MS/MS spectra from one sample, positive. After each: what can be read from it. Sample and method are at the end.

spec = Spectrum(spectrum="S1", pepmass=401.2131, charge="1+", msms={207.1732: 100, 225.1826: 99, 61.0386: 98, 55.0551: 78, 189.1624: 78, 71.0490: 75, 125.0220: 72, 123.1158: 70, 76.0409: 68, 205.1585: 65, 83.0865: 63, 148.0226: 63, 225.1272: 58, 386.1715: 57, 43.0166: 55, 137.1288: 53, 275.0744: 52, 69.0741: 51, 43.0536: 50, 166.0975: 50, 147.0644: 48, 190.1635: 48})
Ion formula probably C20H33O8+. RT = 597 s CE 20.

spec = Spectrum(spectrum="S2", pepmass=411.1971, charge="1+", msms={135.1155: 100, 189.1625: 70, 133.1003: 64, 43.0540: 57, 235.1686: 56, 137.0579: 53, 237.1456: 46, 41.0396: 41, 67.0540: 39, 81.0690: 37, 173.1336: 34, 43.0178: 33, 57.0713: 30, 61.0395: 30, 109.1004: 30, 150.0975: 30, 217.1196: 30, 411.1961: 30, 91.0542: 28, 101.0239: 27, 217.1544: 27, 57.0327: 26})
Ion formula probably C21H31O8+. This scan alone may not settle the call. RT = 599 s CE 20.

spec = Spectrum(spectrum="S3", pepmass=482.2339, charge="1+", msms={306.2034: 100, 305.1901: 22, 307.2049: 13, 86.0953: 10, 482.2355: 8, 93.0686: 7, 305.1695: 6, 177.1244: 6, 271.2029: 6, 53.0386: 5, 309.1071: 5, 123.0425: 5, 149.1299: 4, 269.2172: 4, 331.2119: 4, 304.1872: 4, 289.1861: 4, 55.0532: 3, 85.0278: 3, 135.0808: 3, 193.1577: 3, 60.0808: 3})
Ion formula probably C24H36NO9+. This ion alone may not settle the call. (p = 0.63). RT = 597 s CE 20.
Peaks:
  m/z 482.2355 C24H36NO9+ (precursor)
  m/z 306.2034 C18H28NO3+
  m/z 271.2029 C19H27O+
  m/z 123.0425 C7H7O2+
  m/z 93.0686 C7H9+
  m/z 86.0953 C5H12N+
  m/z 53.0386 C4H5+

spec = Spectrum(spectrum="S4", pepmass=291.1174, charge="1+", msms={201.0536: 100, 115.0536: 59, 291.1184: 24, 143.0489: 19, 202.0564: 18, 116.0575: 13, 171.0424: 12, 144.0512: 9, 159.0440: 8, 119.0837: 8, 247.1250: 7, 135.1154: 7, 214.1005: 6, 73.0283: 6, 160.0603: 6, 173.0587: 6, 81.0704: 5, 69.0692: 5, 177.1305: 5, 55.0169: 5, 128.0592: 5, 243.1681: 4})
Small ions: 160.0603 C7H6N5+, 135.1154 C10H15+, 115.0536 C9H7+, 73.0283 C3H5O2+, 69.0692 C5H9+. Ranked ion formulas (unconfirmed): C12H15N6O3+ (score 0.08, explains 43%). RT = 599 s CE 20.

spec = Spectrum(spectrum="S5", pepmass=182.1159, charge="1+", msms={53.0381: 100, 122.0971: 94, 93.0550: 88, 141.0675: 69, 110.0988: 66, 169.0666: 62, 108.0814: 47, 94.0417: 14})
Ion formula probably C10H16NO2+. Much of the strong signal is not assigned to this ion. RT = 598 s CE 20.

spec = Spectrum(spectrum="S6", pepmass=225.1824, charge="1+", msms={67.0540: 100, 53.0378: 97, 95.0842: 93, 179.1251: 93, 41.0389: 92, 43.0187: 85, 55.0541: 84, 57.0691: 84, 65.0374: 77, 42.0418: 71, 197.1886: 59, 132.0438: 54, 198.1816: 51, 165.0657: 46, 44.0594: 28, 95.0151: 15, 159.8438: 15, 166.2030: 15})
Ion formula probably C14H25O2+. (p = 0.89). RT = 597 s CE 20.
Peaks:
  m/z 197.1886 C13H25O+ (CO lost)
  m/z 95.0842 C7H11+
  m/z 67.0540 C5H7+
  m/z 65.0374 C5H5+
  m/z 57.0691 C4H9+
  m/z 55.0541 C4H7+
  m/z 53.0378 C4H5+
  m/z 41.0389 C3H5+

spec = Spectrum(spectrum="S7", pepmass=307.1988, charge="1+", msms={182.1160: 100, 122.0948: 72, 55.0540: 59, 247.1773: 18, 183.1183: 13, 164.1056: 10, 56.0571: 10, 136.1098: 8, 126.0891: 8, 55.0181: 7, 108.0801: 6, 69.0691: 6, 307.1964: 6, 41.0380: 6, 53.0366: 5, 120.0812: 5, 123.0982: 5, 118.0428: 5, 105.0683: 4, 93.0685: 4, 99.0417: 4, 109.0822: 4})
Small ions: 164.1056 C10H14NO+, 108.0801 C7H10N+, 69.0691 C5H9+, 55.0540 C4H7+, 41.0380 C3H5+. RT = 596 s CE 20.

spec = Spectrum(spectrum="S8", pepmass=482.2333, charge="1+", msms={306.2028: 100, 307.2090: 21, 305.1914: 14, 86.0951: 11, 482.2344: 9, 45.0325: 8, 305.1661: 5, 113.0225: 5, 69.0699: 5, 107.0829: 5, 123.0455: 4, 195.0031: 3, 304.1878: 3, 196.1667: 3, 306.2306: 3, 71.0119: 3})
Ion formula probably C24H36NO9+. This ion alone may not settle the call. RT = 596 s CE 20.

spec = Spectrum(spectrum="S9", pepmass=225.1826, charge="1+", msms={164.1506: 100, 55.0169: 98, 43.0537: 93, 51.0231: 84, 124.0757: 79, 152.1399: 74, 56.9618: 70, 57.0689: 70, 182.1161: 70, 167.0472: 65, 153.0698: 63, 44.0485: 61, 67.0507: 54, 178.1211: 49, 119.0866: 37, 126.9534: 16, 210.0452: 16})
Ion formula probably C14H25O2+. This scan alone may not settle the call. Much of the strong signal is not assigned to this ion. RT = 596 s CE 20.

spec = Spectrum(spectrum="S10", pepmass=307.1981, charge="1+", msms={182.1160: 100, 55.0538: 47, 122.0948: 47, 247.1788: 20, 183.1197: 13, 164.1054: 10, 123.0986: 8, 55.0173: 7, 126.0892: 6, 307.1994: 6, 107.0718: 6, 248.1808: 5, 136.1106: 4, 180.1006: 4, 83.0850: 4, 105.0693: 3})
Ion formula probably C17H27N2O3+. (p = 0.51). RT = 597 s CE 20.
Peaks:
  m/z 307.1994 C17H27N2O3+ (precursor)
  m/z 247.1788 C15H23N2O+ (C2H4O2 lost)
  m/z 182.1160 C10H16NO2+
  m/z 180.1006 C10H14NO2+
  m/z 164.1054 C10H14NO+
  m/z 136.1106 C9H14N+
  m/z 122.0948 C8H12N+
  m/z 55.0538 C4H7+
  m/z 55.0173 C3H3O+

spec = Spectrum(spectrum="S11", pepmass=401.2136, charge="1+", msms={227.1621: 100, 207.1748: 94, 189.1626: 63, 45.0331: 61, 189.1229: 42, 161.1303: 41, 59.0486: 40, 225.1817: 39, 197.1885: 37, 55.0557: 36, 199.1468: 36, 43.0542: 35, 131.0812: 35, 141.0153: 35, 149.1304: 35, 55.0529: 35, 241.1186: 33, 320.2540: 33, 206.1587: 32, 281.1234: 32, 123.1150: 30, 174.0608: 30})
Ion formula probably C20H33O8+. RT = 598 s CE 20.

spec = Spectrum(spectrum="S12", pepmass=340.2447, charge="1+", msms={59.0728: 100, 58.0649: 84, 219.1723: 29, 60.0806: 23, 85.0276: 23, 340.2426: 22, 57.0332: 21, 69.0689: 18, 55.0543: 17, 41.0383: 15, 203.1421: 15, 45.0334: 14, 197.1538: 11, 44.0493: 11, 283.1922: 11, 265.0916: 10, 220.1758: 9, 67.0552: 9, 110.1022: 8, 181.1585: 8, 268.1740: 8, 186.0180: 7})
Ion formula probably C19H34NO4+. (p = 0.77). RT = 597 s CE 20.
Peaks:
  m/z 340.2426 C19H34NO4+ (precursor)
  m/z 219.1723 C15H23O+
  m/z 85.0276 C4H5O2+
  m/z 69.0689 C5H9+
  m/z 60.0806 C3H10N+
  m/z 58.0649 C3H8N+
  m/z 57.0332 C3H5O+
  m/z 55.0543 C4H7+
  m/z 45.0334 C2H5O+
  m/z 44.0493 C2H6N+
  m/z 41.0383 C3H5+

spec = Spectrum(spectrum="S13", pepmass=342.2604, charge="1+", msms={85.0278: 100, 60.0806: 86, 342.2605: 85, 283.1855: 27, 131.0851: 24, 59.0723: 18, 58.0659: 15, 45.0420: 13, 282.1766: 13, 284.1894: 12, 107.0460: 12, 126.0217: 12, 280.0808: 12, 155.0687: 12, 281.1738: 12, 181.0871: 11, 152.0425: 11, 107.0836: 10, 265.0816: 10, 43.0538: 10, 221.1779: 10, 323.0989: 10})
Ion formula probably C19H36NO4+. (p = 0.76). RT = 598 s CE 20.
Peaks:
  m/z 342.2605 C19H36NO4+ (precursor)
  m/z 155.0687 C8H11O3+
  m/z 131.0851 C10H11+
  m/z 85.0278 C4H5O2+
  m/z 60.0806 C3H10N+
  m/z 43.0538 C3H7+

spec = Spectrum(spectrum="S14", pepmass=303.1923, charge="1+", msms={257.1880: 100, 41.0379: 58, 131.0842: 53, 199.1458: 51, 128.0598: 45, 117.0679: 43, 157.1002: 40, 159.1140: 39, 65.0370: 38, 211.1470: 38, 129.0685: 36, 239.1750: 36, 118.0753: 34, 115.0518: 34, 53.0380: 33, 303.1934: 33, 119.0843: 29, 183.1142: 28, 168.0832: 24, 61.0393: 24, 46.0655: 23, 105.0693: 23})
The ion is C19H27O3+. RT = 596 s CE 20.

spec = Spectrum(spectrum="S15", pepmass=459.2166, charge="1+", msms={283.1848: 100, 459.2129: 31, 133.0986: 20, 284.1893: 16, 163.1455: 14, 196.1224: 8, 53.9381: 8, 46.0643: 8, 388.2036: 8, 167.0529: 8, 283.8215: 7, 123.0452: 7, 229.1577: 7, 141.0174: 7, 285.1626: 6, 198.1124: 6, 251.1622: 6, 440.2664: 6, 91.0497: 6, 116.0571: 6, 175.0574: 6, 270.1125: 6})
Small ions: 141.0174 C6H5O4+, 46.0643 C2H8N+. RT = 596 s CE 20.

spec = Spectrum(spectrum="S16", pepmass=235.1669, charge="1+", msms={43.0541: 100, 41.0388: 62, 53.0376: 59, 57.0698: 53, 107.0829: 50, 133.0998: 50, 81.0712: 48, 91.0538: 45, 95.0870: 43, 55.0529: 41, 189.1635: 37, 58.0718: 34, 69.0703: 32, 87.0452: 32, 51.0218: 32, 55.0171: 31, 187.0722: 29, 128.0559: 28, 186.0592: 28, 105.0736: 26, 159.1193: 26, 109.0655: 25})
The ion is C15H23O2+. RT = 597 s CE 20.

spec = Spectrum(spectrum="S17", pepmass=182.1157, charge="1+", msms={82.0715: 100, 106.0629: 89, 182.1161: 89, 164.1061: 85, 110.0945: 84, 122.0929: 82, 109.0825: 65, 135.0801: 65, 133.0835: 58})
The ion is C10H16NO2+. Much of the strong signal is not assigned to this ion. RT = 599 s CE 20.

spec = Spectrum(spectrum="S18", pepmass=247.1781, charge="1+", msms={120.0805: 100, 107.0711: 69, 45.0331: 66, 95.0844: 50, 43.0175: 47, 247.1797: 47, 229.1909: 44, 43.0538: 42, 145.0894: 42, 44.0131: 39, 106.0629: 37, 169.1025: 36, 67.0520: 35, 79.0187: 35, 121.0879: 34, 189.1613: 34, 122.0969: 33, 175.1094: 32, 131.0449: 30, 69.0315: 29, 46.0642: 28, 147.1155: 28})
Ion formula probably C15H23N2O+. RT = 599 s CE 20.

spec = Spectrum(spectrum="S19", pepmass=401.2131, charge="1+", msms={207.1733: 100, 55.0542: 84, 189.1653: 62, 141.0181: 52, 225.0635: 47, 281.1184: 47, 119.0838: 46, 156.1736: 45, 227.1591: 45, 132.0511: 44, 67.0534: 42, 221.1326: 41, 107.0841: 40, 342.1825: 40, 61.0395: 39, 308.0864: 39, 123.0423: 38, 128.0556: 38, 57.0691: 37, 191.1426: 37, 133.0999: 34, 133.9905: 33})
Ion formula probably C20H33O8+. RT = 599 s CE 20.

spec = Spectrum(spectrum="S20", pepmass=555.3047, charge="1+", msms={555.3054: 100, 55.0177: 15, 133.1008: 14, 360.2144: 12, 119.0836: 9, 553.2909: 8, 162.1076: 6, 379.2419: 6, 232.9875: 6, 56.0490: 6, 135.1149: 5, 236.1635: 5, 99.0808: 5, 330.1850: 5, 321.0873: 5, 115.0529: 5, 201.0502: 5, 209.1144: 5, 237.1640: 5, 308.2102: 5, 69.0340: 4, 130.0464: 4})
Small ions: 115.0529 C9H7+, 56.0490 C3H6N+, 55.0177 C3H3O+. RT = 597 s CE 20.

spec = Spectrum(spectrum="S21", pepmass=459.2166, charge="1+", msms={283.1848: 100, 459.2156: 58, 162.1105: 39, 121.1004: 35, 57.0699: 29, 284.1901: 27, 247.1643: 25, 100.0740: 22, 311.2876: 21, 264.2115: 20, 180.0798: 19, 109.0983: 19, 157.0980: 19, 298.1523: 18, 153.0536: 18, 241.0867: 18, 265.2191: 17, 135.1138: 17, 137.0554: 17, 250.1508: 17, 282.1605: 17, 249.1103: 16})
Neutral losses: C12H20O10 to 135.1138. Small ions: 153.0536 C8H9O3+, 121.1004 C9H13+, 57.0699 C4H9+. RT = 598 s CE 20.

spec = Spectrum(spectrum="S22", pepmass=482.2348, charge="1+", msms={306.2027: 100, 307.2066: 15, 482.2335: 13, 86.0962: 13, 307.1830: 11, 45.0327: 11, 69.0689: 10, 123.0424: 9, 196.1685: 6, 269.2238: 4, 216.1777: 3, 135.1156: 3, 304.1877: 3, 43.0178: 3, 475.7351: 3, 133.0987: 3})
Small ions: 86.0962 C5H12N+, 69.0689 C5H9+, 45.0327 C2H5O+. RT = 596 s CE 20.

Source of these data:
Species: Homo sapiens
Instrument: Bruker TIMS tof MS
Study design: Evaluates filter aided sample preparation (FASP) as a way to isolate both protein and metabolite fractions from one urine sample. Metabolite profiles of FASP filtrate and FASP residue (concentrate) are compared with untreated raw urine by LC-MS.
Material: urine
Extract: FASP residue (concentrate)
Run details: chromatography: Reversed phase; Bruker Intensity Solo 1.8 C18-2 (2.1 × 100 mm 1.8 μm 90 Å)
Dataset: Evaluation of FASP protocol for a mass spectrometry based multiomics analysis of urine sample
